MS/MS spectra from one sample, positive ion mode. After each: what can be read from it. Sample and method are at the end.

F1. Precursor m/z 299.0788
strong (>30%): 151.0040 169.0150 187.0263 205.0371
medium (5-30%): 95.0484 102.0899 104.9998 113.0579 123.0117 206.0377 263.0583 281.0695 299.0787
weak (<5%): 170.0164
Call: Likely calcium adduct ion: CaC12H19O6+. tR 214 s.

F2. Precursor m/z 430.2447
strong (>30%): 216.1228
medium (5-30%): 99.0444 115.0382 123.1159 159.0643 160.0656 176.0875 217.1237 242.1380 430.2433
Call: [M+H]+ of C21H35NO8, probably COC(=O)CCC(=O)OCCN1C(C)(C)CC(OC(=O)CCC(=O)OC)CC1(C)C. tR 234 s.
Candidates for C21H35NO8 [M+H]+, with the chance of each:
  0.78 COC(=O)CCC(=O)OCCN1C(C)(C)CC(OC(=O)CCC(=O)OC)CC1(C)C
  0.22 not listed
Peak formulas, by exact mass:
  430.2433 C21H36NO8+ (precursor)
  242.1380 C12H20NO4+
  216.1228 C10H18NO4+
  159.0643 C7H11O4+ from *CCOC(=O)CCC(=O)OC
  123.1159 C9H15+
  115.0382 C5H7O3+ from *C(=O)CCC(=O)OC
  99.0444 C5H7O2+

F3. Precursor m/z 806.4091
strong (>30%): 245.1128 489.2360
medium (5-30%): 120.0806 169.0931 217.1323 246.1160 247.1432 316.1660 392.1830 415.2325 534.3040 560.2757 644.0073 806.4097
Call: Tentatively CC(NC(=O)C(NC(=O)C(N)Cc1ccccc1)C(C)C)C(=O)N1CCCC1C(=O)NC(Cc1ccccc1)C(=O)N1CCCC1C(=O)NC(CCC(=O)O)C(=O)O or a related isomer (C41H55N7O10, [M+H]+). Class: Carboxylic acids and derivatives. tR 252 s.
Candidates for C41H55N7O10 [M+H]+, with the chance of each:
  0.58 CC(NC(=O)C(NC(=O)C(N)Cc1ccccc1)C(C)C)C(=O)N1CCCC1C(=O)NC(Cc1ccccc1)C(=O)N1CCCC1C(=O)NC(CCC(=O)O)C(=O)O
  0.42 not listed
Peak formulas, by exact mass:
  806.4097 C41H56N7O10+ (precursor)
  247.1432 C14H19N2O2+
  217.1323 C13H17N2O+
  120.0806 C8H10N+

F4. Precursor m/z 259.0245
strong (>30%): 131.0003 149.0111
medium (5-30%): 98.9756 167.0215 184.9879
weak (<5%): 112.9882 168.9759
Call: Reads as metal adduct ion. tR 361 s.

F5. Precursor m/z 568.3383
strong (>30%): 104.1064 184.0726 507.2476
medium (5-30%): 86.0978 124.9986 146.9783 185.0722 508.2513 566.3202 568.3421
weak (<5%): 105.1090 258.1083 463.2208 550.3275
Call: The ion is C30H51NO7P+. A better scan would help confirm this. tR 409 s.

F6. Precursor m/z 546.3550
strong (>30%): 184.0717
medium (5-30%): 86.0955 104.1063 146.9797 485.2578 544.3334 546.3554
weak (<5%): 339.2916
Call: Probably LPC 20:3, C28H52NO7P, as [M+H]+. tR 425 s.
Peak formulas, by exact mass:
  546.3554 C28H53NO7P+ (precursor)
  184.0717 C5H15NO4P+
  104.1063 C5H14NO+
  86.0955 C5H12N+

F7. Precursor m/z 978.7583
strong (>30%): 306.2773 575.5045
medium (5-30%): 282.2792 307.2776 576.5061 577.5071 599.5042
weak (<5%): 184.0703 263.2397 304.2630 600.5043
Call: Ion C57H105NO9P+, likely [M+H]+ of C57H104NO9P; structure open. Class: Glycerophospholipids. tR 530 s.
Candidates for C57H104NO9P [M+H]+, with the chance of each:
  0.30 CCCCCC=CCC=CCCCCCCCC(=O)NCCOP(=O)(O)OCC(COC(=O)CCCCCCCCCCCCCCC)OC(=O)CCCCCCCC=CCC=CCCCCC
  0.25 CCCCCC=CCC=CCCCCCCCC(=O)NCCOP(=O)(O)OCC(COC(=O)CCCCCCCC=CCC=CCCCCC)OC(=O)CCCCCCCCCCCCCCC
  0.45 not listed
Peak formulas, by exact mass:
  600.5043 C35H71NO4P+
  306.2773 C20H36NO+
  304.2630 C20H34NO+

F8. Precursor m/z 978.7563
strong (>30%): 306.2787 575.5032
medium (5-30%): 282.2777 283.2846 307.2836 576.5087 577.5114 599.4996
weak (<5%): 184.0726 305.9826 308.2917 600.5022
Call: Ion C57H105NO9P+, likely [M+H]+ of C57H104NO9P; structure open. Class: Glycerophospholipids. tR 563 s.
Candidates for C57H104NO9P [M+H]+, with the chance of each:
  0.30 CCCCCC=CCC=CCCCCCCCC(=O)NCCOP(=O)(O)OCC(COC(=O)CCCCCCCCCCCCCCC)OC(=O)CCCCCCCC=CCC=CCCCCC
  0.25 CCCCCC=CCC=CCCCCCCCC(=O)NCCOP(=O)(O)OCC(COC(=O)CCCCCCCC=CCC=CCCCCC)OC(=O)CCCCCCCCCCCCCCC
  0.45 not listed
Peak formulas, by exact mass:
  599.4996 C39H67O4+
  306.2787 C20H36NO+
  282.2777 C18H36NO+

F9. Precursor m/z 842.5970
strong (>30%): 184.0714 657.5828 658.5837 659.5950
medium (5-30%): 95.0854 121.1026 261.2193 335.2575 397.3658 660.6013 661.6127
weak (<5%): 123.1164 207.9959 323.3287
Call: Ion C46H85NO10P+, likely [M+H]+ of C46H84NO10P; structure open. tR 567 s.
Peak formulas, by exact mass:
  659.5950 C43H79O4+
  397.3658 C25H49O3+
  335.2575 C21H35O3+
  323.3287 C22H43O+
  261.2193 C18H29O+
  184.0714 C5H15NO4P+
  123.1164 C9H15+
  95.0854 C7H11+

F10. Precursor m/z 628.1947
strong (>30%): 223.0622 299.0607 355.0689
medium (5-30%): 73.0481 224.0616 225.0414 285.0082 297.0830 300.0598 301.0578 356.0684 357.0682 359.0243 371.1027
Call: Reads as siloxane background ion. tR 571 s.

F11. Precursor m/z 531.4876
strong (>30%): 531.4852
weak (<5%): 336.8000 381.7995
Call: The ion is C32H64N2NaO2+. This ion alone may not settle the call. tR 670 s.

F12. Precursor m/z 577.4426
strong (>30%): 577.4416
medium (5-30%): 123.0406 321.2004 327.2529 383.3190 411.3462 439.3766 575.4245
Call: Best ion formula, uncertain: C33H62NaO6+. tR 703 s.
Peak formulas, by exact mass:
  577.4416 C33H62NaO6+ (precursor)
  439.3766 C27H51O4+
  411.3462 C25H47O4+
  321.2004 C17H30NaO4+
  123.0406 C5H8NaO2+

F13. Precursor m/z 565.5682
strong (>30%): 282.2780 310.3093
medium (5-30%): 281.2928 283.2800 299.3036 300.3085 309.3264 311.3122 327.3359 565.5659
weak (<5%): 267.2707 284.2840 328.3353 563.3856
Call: Tentatively N-[2-(hexadecanoylamino)ethyl]octadecanamide, CCCCCCCCCCCCCCCCCC(=O)NCCNC(=O)CCCCCCCCCCCCCCC or a related isomer (C36H72N2O2, [M+H]+). Class: Fatty Acyls. tR 788 s.
Candidates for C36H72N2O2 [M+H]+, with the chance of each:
  0.43 N-[2-(hexadecanoylamino)ethyl]octadecanamide, CCCCCCCCCCCCCCCCCC(=O)NCCNC(=O)CCCCCCCCCCCCCCC
  0.57 not listed
Peak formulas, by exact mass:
  565.5659 C36H73N2O2+ (precursor)
  327.3359 C20H43N2O+
  310.3093 C20H40NO+
  299.3036 C18H39N2O+
  282.2780 C18H36NO+
  281.2928 C18H37N2+

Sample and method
Source given for the study: food metagenome
Instrument: maXis
Preparation in this study: Standard ethanol extraction of food; C18 reversed-phase UHPLC; Bruker maXis Impact qTOF, positive polarity LC-MS/MS.
Extract: ethanol
Method: C18 UHPLC, positive mode, maXis Impact
Material: egg McD
Data set: GFOP - Food - plate25 complex mixed
Tags: GFOP, Food, complex
